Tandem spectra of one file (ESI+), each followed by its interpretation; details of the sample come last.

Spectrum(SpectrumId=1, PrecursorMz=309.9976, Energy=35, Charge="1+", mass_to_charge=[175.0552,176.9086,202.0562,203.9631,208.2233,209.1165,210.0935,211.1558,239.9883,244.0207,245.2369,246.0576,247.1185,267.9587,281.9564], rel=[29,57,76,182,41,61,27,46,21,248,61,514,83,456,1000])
Likely inorganic or metal-containing ion. Estimated probability 0.80. Elutes at 55.5 min.

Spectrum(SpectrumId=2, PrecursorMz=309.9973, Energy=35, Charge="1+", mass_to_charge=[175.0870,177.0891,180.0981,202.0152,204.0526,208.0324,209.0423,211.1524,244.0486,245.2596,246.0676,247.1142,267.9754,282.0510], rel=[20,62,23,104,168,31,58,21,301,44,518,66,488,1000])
Likely inorganic or metal-containing ion. This scan alone may not settle the call. Estimated probability 0.78. Elutes at 55.5 min.

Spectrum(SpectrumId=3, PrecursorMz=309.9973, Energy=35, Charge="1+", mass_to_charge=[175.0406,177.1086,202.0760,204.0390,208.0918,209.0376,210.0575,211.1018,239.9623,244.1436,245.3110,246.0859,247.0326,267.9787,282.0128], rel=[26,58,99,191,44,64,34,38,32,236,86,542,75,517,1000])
Likely inorganic or metal-containing ion. This scan alone may not settle the call. Estimated probability 0.78. Elutes at 55.6 min.

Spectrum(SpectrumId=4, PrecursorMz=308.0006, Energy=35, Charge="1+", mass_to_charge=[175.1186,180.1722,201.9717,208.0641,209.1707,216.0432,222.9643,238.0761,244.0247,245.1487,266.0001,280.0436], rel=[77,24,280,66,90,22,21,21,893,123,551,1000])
Likely inorganic or metal-containing ion. This scan alone may not settle the call. Estimated probability 0.78. Elutes at 55.6 min.

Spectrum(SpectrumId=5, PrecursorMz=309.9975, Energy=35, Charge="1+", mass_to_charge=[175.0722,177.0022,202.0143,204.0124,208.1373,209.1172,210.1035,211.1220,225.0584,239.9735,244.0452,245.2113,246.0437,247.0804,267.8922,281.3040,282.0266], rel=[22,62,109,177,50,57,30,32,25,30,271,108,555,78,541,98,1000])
Likely inorganic or metal-containing ion. This scan alone may not settle the call. Estimated probability 0.78. Elutes at 55.6 min.

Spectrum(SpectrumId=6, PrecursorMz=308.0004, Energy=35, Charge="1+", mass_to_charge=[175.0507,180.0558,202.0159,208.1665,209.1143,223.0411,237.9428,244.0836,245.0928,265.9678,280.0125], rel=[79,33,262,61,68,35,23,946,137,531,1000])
Likely inorganic or metal-containing ion. This scan alone may not settle the call. Estimated probability 0.78. Elutes at 55.5 min.

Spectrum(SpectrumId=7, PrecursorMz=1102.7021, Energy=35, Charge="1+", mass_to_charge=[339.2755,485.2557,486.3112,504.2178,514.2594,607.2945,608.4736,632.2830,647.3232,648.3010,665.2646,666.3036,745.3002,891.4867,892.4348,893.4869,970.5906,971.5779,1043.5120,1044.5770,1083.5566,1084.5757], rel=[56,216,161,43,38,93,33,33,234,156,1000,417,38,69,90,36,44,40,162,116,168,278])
Tentatively Aureobasidin A, CCC(C)C1NC(=O)C2CCCN2C(=O)C(Cc2ccccc2)N(C)C(=O)C(Cc2ccccc2)NC(=O)C(C(C)C)N(C)C(=O)C(C(C)CC)OC(=O)C(C(C)(C)O)N(C)C(=O)C(CC(C)C)NC(=O)C(C(C)C)N(C)C1=O or a related isomer (C60H92N8O11, [M+H]+). The selected precursor is its M+1 isotope peak. Estimated probability 0.52. Elutes at 55.6 min.

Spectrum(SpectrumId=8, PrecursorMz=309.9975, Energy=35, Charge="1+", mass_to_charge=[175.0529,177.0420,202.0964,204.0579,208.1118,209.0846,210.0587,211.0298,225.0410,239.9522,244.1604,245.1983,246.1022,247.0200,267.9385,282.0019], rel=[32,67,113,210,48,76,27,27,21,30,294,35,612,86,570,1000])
Likely inorganic or metal-containing ion. This scan alone may not settle the call. Estimated probability 0.78. Elutes at 55.6 min.

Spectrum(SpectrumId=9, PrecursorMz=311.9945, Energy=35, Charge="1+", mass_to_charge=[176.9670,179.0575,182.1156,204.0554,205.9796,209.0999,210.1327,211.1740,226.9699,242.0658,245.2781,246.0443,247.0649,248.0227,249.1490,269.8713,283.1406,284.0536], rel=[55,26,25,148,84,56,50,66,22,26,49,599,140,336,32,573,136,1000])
Likely inorganic or metal-containing ion. This scan alone may not settle the call. Estimated probability 0.78. Elutes at 55.5 min.

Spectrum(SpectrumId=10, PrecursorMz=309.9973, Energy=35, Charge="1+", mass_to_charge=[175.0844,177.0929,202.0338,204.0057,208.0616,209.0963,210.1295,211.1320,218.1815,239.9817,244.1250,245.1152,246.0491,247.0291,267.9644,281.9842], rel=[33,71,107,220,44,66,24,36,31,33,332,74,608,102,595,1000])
Likely inorganic or metal-containing ion. This scan alone may not settle the call. Estimated probability 0.78. Elutes at 55.6 min.

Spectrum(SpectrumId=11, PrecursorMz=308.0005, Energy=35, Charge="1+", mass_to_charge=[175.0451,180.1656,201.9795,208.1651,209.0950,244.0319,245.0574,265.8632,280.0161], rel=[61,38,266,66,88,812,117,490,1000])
Likely inorganic or metal-containing ion. This scan alone may not settle the call. Estimated probability 0.78. Elutes at 55.6 min.

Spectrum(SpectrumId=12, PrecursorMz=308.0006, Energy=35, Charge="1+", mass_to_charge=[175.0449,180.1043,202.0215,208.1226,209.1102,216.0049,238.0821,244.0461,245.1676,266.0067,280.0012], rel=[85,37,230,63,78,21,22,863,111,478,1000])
Likely inorganic or metal-containing ion. This scan alone may not settle the call. Estimated probability 0.78. Elutes at 55.6 min.

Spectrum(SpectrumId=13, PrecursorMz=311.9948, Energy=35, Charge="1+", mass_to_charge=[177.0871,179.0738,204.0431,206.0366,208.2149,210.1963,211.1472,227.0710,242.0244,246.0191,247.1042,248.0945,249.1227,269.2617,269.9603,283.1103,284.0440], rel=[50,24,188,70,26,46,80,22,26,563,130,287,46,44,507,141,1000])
Likely inorganic or metal-containing ion. This scan alone may not settle the call. Estimated probability 0.78. Elutes at 55.5 min.

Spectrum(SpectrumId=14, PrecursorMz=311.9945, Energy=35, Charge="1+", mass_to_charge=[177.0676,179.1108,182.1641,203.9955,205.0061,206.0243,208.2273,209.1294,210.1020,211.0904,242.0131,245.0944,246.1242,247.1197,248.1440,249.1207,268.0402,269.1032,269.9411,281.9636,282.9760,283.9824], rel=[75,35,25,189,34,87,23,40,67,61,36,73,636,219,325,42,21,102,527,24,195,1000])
Likely inorganic or metal-containing ion. This scan alone may not settle the call. Estimated probability 0.78. Elutes at 55.6 min.

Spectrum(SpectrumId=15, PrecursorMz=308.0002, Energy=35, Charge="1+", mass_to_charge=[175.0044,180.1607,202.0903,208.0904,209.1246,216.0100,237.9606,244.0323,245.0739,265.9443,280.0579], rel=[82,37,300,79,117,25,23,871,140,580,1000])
Likely inorganic or metal-containing ion. This scan alone may not settle the call. Estimated probability 0.78. Elutes at 55.6 min.

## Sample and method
Species named by the depositors: Brassica oleracea var. capitata
Instrument: LTQ-FT (Thermo Fisher Scientific)
Sample metadata: organism: Brassica oleracea var. capitata; cultivar: Teruyoshi; tissue: leaf
Dataset: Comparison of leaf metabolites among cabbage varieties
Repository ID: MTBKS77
